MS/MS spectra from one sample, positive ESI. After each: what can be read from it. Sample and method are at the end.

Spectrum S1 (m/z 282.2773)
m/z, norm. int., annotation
282.2782, 100, precursor
265.2521, 25, C18H33O+
247.2414, 24, C18H31+
149.1322, 5, C11H17+
135.1165, 5, C10H15+
128.1067, 5, C7H14NO+
114.0910, 5, C6H12NO+
111.1164, 5, C8H15+
97.1007, 5, C7H13+
95.0850, 4, C7H11+
-> Tentatively the lipid FA 18:1 amide (C18H35NO, [M+H]+). Estimated probability 0.61. Elutes at 29.9 min.

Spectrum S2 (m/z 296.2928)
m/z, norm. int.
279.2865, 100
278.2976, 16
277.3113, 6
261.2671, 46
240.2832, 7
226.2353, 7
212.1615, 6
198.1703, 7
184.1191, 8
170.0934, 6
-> The ion is C19H38NO+. This scan alone may not settle the call. Much of the strong signal is not assigned to this ion. Elutes at 30.1 min.

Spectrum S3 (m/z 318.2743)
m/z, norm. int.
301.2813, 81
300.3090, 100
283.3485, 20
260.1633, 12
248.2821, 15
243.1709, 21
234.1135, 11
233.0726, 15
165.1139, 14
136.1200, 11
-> Best ion formula, uncertain: C19H37NNaO+. Another ion of the same compound would help confirm this. Much of the strong signal is not assigned to this ion. Elutes at 30.1 min.

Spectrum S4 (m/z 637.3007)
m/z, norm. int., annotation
581.2404, 100, C29H43O8P2+
525.1776, 79, C25H35O8P2+
469.1155, 20, C21H27O8P2+
393.0850, 59, C15H23O8P2+
337.0225, 51, C11H15O8P2+
295.1080, 3, 
239.0462, 8, C11H12O4P+
147.1163, 10, C11H15+
-> Best ion formula, uncertain: C33H51O8P2+. Estimated probability 0.58. Elutes at 30.1 min.
Structure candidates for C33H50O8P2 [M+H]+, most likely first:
CC(C)(C)c1ccc(OP2(=O)OCC3(CO2)COP(=O)(Oc2ccc(C(C)(C)C)cc2C(C)(C)C)OC3)c(C(C)(C)C)c1, p=28%
something else, p=72%

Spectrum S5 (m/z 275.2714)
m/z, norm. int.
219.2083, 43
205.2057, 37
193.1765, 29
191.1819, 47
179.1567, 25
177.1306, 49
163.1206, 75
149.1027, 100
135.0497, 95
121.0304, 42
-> The ion is C20H35+. This scan alone may not settle the call. Much of the strong signal is not assigned to this ion. Elutes at 30.3 min.

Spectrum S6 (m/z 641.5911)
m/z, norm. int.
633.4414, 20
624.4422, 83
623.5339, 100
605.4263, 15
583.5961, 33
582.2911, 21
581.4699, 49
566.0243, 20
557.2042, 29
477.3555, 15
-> The ion is C40H78N2NaO2+. Another ion of the same compound would help confirm this. Elutes at 30.3 min.

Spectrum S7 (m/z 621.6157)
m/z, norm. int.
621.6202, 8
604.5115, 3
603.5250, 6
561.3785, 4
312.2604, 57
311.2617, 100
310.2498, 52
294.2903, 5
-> Best ion formula, uncertain: C40H79N2O2+. The selected precursor is its M+2 isotope peak. Elutes at 30.4 min.

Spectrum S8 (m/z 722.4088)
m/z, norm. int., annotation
533.3054, 31, 
532.2997, 100, C31H43NNaO5+
213.0770, 3, 
-> Tentatively Antioxidant TH-1790, Cc1cc(C(C)(C)C)c(O)c(C)c1Cn1c(=O)n(Cc2c(C)cc(C(C)(C)C)c(O)c2C)c(=O)n(Cc2c(C)cc(C(C)(C)C)c(O)c2C)c1=O (C42H57N3O6, [M+Na]+). Likely class: Benzene and substituted derivatives. This scan alone may not settle the call. Estimated probability 0.53. Elutes at 30.4 min.
Structure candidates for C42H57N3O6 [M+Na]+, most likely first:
Antioxidant TH-1790, Cc1cc(C(C)(C)C)c(O)c(C)c1Cn1c(=O)n(Cc2c(C)cc(C(C)(C)C)c(O)c2C)c(=O)n(Cc2c(C)cc(C(C)(C)C)c(O)c2C)c1=O, p=53%
CCc1cc(Cn2c(=O)n(Cc3cc(CC)c(O)c(C(C)(C)C)c3)c(=O)n(Cc3cc(CC)c(O)c(C(C)(C)C)c3)c2=O)cc(C(C)(C)C)c1O, p=3%
CC(C)c1cc(Cn2c(=O)n(Cc3cc(C(C)C)c(O)c(C(C)C)c3)c(=O)n(Cc3cc(C(C)C)c(O)c(C(C)C)c3)c2=O)cc(C(C)C)c1O, p=3%
something else, p=41%

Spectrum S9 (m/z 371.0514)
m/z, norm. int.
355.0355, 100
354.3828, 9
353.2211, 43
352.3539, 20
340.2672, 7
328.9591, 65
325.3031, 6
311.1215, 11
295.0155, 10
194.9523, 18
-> Reads as metal adduct ion. This scan alone may not settle the call. Estimated probability 0.76. Elutes at 30.6 min.

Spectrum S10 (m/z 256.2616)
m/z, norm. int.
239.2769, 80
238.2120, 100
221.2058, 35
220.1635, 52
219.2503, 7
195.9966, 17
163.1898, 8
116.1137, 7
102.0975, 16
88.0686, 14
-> Best ion formula, uncertain: C16H34NO+. Much of the strong signal is not assigned to this ion. Elutes at 30.7 min.

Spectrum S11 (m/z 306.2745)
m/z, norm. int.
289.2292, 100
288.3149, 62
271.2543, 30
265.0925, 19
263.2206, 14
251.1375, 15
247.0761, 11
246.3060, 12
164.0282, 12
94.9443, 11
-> Best ion formula, uncertain: C18H37NNaO+. Another ion of the same compound would help confirm this. Much of the strong signal is not assigned to this ion. Elutes at 30.7 min.

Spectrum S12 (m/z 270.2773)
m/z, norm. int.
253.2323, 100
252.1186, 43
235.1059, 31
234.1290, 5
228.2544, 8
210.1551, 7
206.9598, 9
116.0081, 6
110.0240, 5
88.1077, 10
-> Best ion formula, uncertain: C17H36NO+. This scan alone may not settle the call. Much of the strong signal is not assigned to this ion. Elutes at 30.7 min.

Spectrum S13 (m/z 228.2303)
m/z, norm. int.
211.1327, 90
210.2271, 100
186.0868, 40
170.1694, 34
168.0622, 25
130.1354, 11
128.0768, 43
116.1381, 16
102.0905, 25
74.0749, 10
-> Best ion formula, uncertain: C14H30NO+. This scan alone may not settle the call. Much of the strong signal is not assigned to this ion. Elutes at 30.8 min.

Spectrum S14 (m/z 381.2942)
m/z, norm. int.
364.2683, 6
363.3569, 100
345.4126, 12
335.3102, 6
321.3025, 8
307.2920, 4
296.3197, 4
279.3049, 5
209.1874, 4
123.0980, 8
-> Best ion formula, uncertain: C21H42NaO4+. Another ion of the same compound would help confirm this. Elutes at 30.8 min.

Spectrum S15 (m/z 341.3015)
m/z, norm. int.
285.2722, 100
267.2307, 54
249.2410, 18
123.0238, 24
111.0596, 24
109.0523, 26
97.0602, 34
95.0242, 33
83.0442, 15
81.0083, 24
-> Best ion formula, uncertain: C21H41O3+. This scan alone may not settle the call. Much of the strong signal is not assigned to this ion. Elutes at 30.8 min.

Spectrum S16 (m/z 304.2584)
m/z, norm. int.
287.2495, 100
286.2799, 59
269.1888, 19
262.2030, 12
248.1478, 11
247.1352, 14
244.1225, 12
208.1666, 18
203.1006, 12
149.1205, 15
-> The ion is C18H35NNaO+. Another ion of the same compound would help confirm this. Much of the strong signal is not assigned to this ion. Elutes at 30.8 min.

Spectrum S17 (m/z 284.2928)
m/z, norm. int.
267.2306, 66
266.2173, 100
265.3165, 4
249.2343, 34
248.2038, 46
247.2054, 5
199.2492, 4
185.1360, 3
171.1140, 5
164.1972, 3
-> Best ion formula, uncertain: C18H38NO+. This scan alone may not settle the call. Much of the strong signal is not assigned to this ion. Elutes at 30.9 min.

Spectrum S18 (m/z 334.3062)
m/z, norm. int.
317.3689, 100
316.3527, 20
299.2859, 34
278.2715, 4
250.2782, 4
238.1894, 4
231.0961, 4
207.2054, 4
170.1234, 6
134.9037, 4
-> Best ion formula, uncertain: C20H41NNaO+. Another ion of the same compound would help confirm this. Much of the strong signal is not assigned to this ion. Elutes at 31.0 min.

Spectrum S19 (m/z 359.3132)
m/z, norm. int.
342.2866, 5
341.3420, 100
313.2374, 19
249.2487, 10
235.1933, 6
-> Best ion formula, uncertain: C21H43O4+. This scan alone may not settle the call. Much of the strong signal is not assigned to this ion. Elutes at 31.0 min.

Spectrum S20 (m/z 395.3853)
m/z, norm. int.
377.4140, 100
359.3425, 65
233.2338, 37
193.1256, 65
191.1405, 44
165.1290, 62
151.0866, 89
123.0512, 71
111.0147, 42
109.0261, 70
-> The ion is C26H51O2+. This scan alone may not settle the call. Much of the strong signal is not assigned to this ion. Elutes at 31.0 min.

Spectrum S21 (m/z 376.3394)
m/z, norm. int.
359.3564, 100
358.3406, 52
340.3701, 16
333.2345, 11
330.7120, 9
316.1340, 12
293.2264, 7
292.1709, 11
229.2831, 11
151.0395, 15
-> Best ion formula, uncertain: C21H46NO4+. This scan alone may not settle the call. Elutes at 31.1 min.

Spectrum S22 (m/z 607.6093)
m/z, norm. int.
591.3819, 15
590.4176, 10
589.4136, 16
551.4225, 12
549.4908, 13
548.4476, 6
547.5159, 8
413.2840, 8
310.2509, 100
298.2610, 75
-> Formula candidates: C39H79N2O2+ (score 0.14, explains 30%). Elutes at 31.2 min.

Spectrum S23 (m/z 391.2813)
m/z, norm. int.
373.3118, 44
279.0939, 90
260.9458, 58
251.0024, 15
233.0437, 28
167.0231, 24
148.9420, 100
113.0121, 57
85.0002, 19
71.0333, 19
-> Best ion formula, uncertain: C24H39O4+. Much of the strong signal is not assigned to this ion. Elutes at 31.2 min.

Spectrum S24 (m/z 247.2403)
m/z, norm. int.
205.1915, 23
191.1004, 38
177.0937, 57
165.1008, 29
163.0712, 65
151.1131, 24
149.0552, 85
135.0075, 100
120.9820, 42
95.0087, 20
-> The ion is C18H31+. This scan alone may not settle the call. Much of the strong signal is not assigned to this ion. Elutes at 31.2 min.

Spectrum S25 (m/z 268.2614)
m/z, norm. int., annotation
268.2625, 100, precursor
251.2360, 21, C17H31O+
233.2255, 24, C17H29+
149.1320, 7, 
135.1164, 7, C10H15+
128.1065, 5, C7H14NO+
114.0908, 7, C6H12NO+
111.1162, 5, C8H15+
97.1006, 9, C7H13+
95.0848, 5, C7H11+
-> Tentatively the lipid FA 17:1 amide (C17H33NO, [M+H]+). Estimated probability 0.58. Elutes at 31.3 min.

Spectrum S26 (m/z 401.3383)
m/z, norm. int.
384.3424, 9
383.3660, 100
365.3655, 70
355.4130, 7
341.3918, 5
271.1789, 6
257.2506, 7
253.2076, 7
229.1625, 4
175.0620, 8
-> The ion is C27H45O2+. This scan alone may not settle the call. Much of the strong signal is not assigned to this ion. Elutes at 31.3 min.

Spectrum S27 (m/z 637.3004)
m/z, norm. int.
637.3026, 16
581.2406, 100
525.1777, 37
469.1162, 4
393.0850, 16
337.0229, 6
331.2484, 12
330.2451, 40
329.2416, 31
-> Mass differences fit C4H8 to 581.2406. Formula candidates: C34H45N4O6S+ (score 0.11, explains 97%). Elutes at 31.4 min.

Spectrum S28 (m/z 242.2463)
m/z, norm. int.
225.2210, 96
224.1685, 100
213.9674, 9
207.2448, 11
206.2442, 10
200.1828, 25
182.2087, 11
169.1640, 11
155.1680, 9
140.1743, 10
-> Best ion formula, uncertain: C15H32NO+. Much of the strong signal is not assigned to this ion. Elutes at 31.5 min.

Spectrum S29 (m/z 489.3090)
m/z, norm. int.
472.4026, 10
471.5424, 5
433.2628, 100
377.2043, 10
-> The ion is C29H46O4P+. This scan alone may not settle the call. Elutes at 31.5 min.

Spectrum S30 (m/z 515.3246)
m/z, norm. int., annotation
515.3260, 6, precursor
459.2638, 43, C27H40O4P+
403.2013, 100, C23H32O4P+
347.1395, 17, C19H24O4P+
-> C31H48O4P+; most likely C31H47O4P as [M+H]+. No structure assigned. Estimated probability 0.85. Elutes at 31.6 min.

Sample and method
Organism: Homo sapiens
Mass spectrometer: LTQ Orbitrap Velos
Preparation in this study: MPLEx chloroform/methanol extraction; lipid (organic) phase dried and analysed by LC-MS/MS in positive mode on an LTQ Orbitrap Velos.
Sample metadata: method: lipidomics, positive mode; treatment: MERS-CoV delta4b mutant infection; time: 24 hours; material: Calu-3 2B4 cells
Project: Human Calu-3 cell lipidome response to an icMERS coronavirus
